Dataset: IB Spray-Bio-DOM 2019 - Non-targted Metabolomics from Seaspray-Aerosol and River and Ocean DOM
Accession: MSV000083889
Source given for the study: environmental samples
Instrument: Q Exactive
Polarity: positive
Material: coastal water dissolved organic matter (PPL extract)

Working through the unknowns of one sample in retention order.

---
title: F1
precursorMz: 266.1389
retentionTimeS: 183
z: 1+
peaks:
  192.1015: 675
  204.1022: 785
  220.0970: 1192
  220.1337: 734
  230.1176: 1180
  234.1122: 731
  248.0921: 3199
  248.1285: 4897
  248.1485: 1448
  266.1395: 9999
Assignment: Reads as calcium adduct ion (CaC11H25NO2Na+).

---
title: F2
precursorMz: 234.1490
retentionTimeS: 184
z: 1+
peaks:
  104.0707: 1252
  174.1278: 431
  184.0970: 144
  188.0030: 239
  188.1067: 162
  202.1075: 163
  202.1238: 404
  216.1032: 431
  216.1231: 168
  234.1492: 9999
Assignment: Neutral losses: CH4O to 202.1238, C2H6O to 188.1067, C2H4O2 to 174.1278. Best ion formula, uncertain: C14H20NO2+.

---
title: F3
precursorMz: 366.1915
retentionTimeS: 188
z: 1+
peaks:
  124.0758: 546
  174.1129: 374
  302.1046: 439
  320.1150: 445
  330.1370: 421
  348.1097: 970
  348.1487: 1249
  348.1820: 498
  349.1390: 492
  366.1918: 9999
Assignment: Neutral losses: H2O to 348.1820. Fragments with one fitting formula: 174.1129 C8H16NO3+, 124.0758 C7H10NO+. Formula: undetermined. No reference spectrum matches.

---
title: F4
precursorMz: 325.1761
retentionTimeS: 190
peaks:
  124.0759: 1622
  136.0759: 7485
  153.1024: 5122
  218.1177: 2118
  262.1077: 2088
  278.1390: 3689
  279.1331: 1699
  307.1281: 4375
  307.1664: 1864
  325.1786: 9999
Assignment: Neutral losses: H2O to 307.1664. Fragments with one fitting formula: 153.1024 C8H13N2O+, 136.0759 C8H10NO+, 124.0759 C7H10NO+. Possible markers: 136.0759 (tyrosine immonium). Formula: undetermined. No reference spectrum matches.

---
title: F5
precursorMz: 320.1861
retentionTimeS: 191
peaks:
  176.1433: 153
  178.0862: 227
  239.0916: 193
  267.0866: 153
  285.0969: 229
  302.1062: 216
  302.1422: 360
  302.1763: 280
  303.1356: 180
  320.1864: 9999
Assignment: Neutral losses: H2O to 302.1763. Best ion formula, uncertain: C18H26NO4+. A better scan would help confirm this.

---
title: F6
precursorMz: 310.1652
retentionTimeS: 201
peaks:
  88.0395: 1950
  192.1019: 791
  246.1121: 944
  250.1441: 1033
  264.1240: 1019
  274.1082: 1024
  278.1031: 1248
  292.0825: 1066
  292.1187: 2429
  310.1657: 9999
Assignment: Neutral losses: C2H6O to 264.1240, C2H4O2 to 250.1441. Ion formula C16H24NO5+; adduct and structure open.

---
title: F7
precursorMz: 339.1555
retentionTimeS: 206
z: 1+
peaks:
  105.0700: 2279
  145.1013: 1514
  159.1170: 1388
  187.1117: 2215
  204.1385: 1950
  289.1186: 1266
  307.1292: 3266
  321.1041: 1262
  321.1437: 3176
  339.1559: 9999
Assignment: Neutral losses: CH4O to 307.1292. Fragments: 307.1292 C15H19N2O5+, 187.1117 C13H15O+, 105.0700 C8H9+. Best ion formula, uncertain: C16H23N2O6+.
Chance of each structure for C16H22N2O6 [M+H]+: 10% Pyriferine b, C=C1CCC(OC)C(=O)C1=C(O)C1(C)NC(=O)CCC(N)C(=O)O1; 90% none of these

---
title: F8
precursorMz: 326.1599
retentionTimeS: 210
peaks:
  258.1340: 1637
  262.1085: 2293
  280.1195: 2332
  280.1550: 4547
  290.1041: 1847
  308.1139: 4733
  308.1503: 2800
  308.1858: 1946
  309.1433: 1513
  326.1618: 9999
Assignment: Neutral losses: H2O to 308.1503, CH2O2 to 280.1550. Ion C16H24NO6+, likely [M+H]+ of C16H23NO6; structure open.

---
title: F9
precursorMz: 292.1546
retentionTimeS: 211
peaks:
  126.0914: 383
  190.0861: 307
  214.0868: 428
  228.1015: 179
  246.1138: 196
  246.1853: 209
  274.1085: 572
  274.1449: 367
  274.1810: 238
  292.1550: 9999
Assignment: Neutral losses: H2O to 274.1449, C2H6O to 246.1138. Ion formula C16H22NO4+; adduct and structure open.

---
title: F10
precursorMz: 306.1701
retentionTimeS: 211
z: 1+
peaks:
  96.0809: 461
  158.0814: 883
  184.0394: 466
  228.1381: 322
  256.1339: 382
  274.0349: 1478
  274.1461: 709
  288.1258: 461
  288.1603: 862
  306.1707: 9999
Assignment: Neutral losses: H2O to 288.1603. Main product ions: 288.1603 C17H22NO3+, 256.1339 C16H18NO2+, 228.1381 C15H18NO+, 158.0814 C7H12NO3+, 96.0809 C6H10N+. Ion C17H24NO4+, likely [M+H]+ of C17H23NO4; structure open.

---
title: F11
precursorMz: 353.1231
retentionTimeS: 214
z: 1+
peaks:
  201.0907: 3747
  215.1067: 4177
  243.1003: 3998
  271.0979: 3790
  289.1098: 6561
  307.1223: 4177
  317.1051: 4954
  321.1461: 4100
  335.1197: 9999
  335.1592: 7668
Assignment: Best ion formula, uncertain: C17H21O8+.

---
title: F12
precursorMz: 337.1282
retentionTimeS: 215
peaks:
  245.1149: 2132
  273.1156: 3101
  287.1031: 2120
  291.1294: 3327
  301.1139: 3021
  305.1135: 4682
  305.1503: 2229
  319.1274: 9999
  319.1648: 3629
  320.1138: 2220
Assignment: Ion formula C17H21O7+; adduct and structure open. Another ion of the same compound would help confirm this.

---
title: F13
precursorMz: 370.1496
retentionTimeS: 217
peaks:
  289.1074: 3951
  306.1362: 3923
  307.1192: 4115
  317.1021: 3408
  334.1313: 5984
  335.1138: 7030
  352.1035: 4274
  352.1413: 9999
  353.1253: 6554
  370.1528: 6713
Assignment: Neutral losses: H2O + NH3 to 335.1138. Ion formula C17H24NO8+; adduct and structure open. A better scan would help confirm this.

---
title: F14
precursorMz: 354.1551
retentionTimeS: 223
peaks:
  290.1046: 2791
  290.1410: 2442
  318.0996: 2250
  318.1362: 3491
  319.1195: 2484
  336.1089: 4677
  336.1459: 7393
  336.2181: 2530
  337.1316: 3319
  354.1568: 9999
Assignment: Best ion formula, uncertain: C17H24NO7+.

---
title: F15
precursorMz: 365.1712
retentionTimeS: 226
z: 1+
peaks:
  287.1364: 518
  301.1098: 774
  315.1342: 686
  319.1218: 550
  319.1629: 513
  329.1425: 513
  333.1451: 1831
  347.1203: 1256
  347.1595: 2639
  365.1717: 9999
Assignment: Neutral losses: CH4O to 333.1451. Best ion formula, uncertain: C18H25N2O6+. A better scan would help confirm this.

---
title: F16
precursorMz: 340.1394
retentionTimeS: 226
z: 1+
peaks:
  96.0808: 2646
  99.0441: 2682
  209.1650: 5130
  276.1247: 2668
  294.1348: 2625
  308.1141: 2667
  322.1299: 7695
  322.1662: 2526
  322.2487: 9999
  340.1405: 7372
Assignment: Neutral losses: H2O to 322.1299, CH4O to 308.1141, CH2O2 to 294.1348. Best ion formula, uncertain: C16H22NO7+. Another ion of the same compound would help confirm this.

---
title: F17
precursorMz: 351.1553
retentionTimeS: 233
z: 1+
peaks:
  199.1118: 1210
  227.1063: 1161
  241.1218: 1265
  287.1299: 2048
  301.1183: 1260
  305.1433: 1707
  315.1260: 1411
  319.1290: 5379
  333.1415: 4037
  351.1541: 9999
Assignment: Neutral losses: CH4O to 319.1290. Ion C17H23N2O6+, likely [M+H]+ of C17H22N2O6; structure open. A better scan would help confirm this.

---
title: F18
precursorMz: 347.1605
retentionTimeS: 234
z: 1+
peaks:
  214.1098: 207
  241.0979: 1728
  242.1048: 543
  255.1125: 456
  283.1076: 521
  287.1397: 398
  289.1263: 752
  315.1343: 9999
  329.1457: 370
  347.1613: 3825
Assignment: Neutral losses: CH4O to 315.1343. Tentatively COc1cc(-c2nc3c(n2O)C(=O)CC(C)(C)C3)cc(OC)c1OC or a related isomer (C18H22N2O5, [M+H]+).

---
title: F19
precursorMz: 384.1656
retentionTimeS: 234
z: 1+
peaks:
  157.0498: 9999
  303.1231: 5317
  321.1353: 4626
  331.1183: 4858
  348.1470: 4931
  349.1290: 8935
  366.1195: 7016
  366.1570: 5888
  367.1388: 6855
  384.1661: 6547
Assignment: Neutral losses: NH3 to 367.1388, H2O + NH3 to 349.1290. Ion formula C18H26NO8+; adduct and structure open. A better scan would help confirm this.

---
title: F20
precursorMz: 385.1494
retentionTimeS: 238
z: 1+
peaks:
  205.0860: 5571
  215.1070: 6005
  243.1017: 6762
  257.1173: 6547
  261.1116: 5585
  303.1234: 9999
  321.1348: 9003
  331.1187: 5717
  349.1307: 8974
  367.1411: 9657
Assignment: Neutral losses: 3 H2O to 331.1187, C6H12O6 to 205.0860. Ion C18H25O9+, likely [M+H]+ of C18H24O9; structure open.

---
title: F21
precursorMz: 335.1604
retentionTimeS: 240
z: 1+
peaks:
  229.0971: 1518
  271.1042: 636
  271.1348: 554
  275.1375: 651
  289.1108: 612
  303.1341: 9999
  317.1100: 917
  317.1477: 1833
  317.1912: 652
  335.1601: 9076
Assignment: Neutral losses: CH4O to 303.1341. Main product ions: 303.1341 C16H19N2O4+, 229.0971 C13H13N2O2+. Best ion formula, uncertain: C17H23N2O5+.

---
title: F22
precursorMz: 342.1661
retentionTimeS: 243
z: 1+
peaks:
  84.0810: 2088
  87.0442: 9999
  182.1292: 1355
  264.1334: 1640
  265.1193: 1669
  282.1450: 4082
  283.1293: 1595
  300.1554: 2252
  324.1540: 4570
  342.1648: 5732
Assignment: Neutral losses: C2H2O to 300.1554, C2H4O2 to 282.1450. Best ion formula, uncertain: C15H24N3O6+.

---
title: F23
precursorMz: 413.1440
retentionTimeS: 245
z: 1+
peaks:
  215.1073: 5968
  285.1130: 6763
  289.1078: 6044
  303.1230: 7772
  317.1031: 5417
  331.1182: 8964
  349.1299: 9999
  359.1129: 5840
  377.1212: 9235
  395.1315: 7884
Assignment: Neutral losses: 3 H2O to 359.1129. Ion C19H25O10+, likely [M+H]+ of C19H24O10; structure open.

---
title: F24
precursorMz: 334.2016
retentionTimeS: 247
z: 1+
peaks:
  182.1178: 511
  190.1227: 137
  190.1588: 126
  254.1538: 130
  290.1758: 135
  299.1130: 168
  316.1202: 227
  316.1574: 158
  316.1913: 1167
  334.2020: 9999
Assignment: Neutral losses: H2O to 316.1913. Ion C19H28NO4+, likely [M+H]+ of C19H27NO4; structure open.

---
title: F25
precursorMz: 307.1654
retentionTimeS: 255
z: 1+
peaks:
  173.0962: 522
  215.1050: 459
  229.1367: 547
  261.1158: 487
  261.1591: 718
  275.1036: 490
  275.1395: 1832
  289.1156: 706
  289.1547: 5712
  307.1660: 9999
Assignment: Neutral losses: H2O to 289.1547, CH4O to 275.1395, CH2O2 to 261.1591. Ion C16H23N2O4+, likely [M+H]+ of C16H22N2O4; structure open.

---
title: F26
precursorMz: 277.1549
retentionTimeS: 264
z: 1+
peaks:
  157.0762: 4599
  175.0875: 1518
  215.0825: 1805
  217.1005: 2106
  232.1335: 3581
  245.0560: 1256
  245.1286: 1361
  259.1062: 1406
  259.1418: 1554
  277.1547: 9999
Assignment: Neutral losses: CH4O to 245.1286, CH3NO to 232.1335. Ion formula C15H21N2O3+; adduct and structure open. A better scan would help confirm this.

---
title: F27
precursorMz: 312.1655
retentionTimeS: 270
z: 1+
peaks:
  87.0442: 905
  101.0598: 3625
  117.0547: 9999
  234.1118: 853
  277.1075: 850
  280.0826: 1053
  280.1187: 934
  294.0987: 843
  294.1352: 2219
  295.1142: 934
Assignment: Ion C12H26NO8+, likely [M+NH4]+ of C12H22O8; structure open.
Chance of each structure for C12H22O8 [M+NH4]+: 16% COC(=O)COCCOCCOCCOCC(=O)OC; 6% O=C(O)CCOCCOCCOCCOCCC(=O)O; 78% none of these

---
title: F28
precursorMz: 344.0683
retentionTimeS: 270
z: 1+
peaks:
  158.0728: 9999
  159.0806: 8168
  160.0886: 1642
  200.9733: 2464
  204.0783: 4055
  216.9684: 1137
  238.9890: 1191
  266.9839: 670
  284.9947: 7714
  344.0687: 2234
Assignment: Reads as calcium adduct ion (CaC9H22NO8S+).

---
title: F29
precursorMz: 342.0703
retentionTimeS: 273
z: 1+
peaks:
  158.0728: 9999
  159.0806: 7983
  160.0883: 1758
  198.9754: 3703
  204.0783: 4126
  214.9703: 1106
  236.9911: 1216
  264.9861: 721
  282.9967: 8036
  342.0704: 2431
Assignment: Neutral losses: C3H9N to 282.9967. Fragment formulas: 282.9967 C12H12BrO3+, 264.9861 C12H10BrO2+, 236.9911 C11H10BrO+, 214.9703 C8H8BrO2+, 198.9754 C8H8BrO+, 159.0806 C11H11O+. Best ion formula, uncertain: C15H21BrNO3+.

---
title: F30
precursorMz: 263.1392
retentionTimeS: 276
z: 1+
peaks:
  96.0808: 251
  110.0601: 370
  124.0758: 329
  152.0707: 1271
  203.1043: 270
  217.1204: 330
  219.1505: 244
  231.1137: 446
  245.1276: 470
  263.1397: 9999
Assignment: Neutral losses: H2O to 245.1276, CH4O to 231.1137, CO2 to 219.1505. Ion formula C14H19N2O3+; adduct and structure open. A better scan would help confirm this.

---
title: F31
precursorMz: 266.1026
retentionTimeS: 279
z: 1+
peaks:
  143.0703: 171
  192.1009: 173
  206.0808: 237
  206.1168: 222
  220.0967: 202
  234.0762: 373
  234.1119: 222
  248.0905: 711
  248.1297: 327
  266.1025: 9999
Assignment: Neutral losses: CH4O to 234.0762, CH2O2 to 220.0967, C2H4O2 to 206.0808. Ion formula C13H16NO5+; adduct and structure open.

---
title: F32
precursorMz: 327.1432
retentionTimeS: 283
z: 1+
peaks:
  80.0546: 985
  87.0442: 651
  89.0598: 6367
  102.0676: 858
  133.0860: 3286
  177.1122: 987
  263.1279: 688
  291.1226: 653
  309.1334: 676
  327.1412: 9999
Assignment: Neutral losses: H2O to 309.1334, 2 H2O to 291.1226, CH2O2 + H2O to 263.1279. Ranked ion formulas (unconfirmed): C16H23O7+, score 0.83. If right, neutral C16H22O7, [M+H]+. Under C16H23O7+: fragment formulas: 263.1279 C15H19O4+, 177.1122 C8H17O4+, 133.0860 C6H13O3+, 89.0598 C4H9O2+. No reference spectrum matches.

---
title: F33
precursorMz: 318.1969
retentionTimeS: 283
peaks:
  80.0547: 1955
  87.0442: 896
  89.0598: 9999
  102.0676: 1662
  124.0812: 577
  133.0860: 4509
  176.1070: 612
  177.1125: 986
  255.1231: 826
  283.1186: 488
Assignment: Fragments with one fitting formula: 89.0598 C4H9O2+, 87.0442 C4H7O2+. Possible markers: 89.0598 (polyethylene glycol unit). Formula: undetermined. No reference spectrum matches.

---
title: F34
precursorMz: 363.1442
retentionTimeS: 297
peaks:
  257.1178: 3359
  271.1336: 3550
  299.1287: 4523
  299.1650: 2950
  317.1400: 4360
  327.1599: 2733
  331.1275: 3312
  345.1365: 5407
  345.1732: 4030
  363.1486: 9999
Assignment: Neutral losses: CH2O2 + H2O to 299.1287. Peaks explained: 299.1287 C18H19O4+, 271.1336 C17H19O3+, 257.1178 C16H17O3+. Ion C19H23O7+, likely [M+H]+ of C19H22O7; structure open.
